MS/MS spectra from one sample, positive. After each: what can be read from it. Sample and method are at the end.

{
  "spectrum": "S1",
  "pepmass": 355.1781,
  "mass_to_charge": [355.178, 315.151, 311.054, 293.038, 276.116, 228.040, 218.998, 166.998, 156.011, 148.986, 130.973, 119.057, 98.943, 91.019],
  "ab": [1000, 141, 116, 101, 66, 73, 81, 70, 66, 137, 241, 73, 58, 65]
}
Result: Probably not a sample metabolite as such: calcium adduct ion, CaC15H32O5Na+. It comes off at 261 s.

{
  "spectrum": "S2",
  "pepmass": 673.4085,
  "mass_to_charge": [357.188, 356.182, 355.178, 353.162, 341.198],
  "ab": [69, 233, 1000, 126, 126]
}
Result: Best ion formula, uncertain: C40H58NaO7+. This ion alone may not settle the call. It comes off at 281 s.

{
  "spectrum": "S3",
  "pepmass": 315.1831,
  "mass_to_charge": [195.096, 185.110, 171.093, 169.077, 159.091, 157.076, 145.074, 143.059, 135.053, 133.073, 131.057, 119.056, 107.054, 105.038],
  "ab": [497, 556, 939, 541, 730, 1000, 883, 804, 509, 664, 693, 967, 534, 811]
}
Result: By mass alone: 169.077 C11H9N2+, 159.091 C10H11N2+, 157.076 C10H9N2+. It comes off at 233 s.

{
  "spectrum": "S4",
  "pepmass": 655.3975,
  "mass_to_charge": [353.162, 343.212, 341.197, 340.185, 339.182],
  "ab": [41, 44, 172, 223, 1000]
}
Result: Ion formula C40H56NaO6+; adduct and structure open. It comes off at 249 s.

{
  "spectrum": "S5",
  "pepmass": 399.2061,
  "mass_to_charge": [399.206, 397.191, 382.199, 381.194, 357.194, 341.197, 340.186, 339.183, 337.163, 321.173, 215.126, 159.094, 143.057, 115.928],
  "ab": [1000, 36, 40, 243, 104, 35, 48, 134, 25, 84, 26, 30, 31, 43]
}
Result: Mass differences fit H2O to 381.194, C2H2O to 357.194. It comes off at 231 s.

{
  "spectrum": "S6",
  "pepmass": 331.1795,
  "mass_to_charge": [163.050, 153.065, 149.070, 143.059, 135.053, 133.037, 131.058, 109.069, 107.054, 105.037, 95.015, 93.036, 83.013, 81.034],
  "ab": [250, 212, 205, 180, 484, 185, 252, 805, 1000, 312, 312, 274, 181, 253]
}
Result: By mass alone: 83.013 C4H3O2+. It comes off at 270 s.

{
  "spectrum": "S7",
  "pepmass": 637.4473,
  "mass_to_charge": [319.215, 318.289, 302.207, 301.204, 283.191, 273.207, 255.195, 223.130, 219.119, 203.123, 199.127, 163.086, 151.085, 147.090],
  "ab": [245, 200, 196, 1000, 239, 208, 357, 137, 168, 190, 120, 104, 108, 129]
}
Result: Best ion formula, uncertain: C40H61O6+. It comes off at 283 s.

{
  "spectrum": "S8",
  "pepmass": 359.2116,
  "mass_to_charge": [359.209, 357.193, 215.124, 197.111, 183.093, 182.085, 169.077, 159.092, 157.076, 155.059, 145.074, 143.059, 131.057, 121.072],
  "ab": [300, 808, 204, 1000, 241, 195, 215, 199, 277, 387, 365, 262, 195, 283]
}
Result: By mass alone: 159.092 C10H11N2+, 157.076 C10H9N2+. It comes off at 230 s.

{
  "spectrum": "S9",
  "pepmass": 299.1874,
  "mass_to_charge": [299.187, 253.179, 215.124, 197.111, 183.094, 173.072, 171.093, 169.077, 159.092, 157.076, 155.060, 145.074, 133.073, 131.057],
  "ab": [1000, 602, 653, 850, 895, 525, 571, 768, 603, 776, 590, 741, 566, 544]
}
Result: By mass alone: 159.092 C10H11N2+, 157.076 C10H9N2+. It comes off at 265 s.

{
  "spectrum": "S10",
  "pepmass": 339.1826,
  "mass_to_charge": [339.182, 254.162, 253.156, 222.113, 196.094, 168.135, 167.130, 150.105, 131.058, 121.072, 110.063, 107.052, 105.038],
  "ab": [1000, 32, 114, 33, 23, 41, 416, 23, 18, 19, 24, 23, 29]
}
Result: Likely formula C19H22N4O2 ([M+H]+, ion C19H23N4O2+). This scan alone may not settle the call. It comes off at 256 s.
Assigned peaks: 339.182 C19H23N4O2+ precursor; 167.130 C8H15N4+
Structure candidates for C19H22N4O2 [M+H]+, most likely first: O=C(Nc1ccccc1N1CCC(O)CC1)c1ccnc(C2CC2)n1, p=0.11; none of these, p=0.89

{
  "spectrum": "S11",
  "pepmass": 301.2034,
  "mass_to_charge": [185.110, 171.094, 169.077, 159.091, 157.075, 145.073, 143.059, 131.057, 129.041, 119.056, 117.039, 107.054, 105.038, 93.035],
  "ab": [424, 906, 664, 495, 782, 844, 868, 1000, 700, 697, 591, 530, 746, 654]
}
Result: Unknown. It comes off at 252 s.

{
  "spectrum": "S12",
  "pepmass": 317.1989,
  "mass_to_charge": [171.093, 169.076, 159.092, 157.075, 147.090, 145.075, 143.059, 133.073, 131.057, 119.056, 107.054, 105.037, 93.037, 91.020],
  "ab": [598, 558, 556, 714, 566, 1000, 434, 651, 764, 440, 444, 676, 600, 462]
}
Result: By mass alone: 169.076 C11H9N2+, 159.092 C10H11N2+. It comes off at 251 s.

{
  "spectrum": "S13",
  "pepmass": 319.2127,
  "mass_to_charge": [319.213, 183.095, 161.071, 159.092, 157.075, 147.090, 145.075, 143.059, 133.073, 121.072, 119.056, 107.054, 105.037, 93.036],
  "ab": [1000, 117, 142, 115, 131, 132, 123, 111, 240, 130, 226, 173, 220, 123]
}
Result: By mass alone: 159.092 C10H11N2+. It comes off at 235 s.

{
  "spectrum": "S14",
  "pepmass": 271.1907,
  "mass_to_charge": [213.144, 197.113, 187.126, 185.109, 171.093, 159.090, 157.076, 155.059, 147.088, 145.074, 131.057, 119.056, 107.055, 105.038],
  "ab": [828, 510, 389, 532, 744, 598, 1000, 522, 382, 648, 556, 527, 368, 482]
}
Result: By mass alone: 157.076 C10H9N2+. It comes off at 264 s.

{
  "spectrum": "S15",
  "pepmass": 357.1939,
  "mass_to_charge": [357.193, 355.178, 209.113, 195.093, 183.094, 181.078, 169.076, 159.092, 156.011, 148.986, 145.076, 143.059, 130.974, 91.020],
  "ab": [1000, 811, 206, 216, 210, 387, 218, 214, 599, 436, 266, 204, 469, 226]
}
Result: By mass alone: 169.076 C11H9N2+, 145.076 C9H9N2+. It comes off at 255 s.

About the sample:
Organism or sample type: Sarcophyton glaucum
Mass spectrometer: maXis
Preparation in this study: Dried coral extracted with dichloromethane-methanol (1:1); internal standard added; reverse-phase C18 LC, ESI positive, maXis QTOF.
Method: C18 reverse phase, ESI positive, maXis
Genotype: clade F
Extract: dichloromethane-methanol (1:1)
Latitude and longitude as deposited: 7.18 N, 134.36 E
Material: soft coral tissue, dried
Data set: Sarcophyton coral samples from Palau
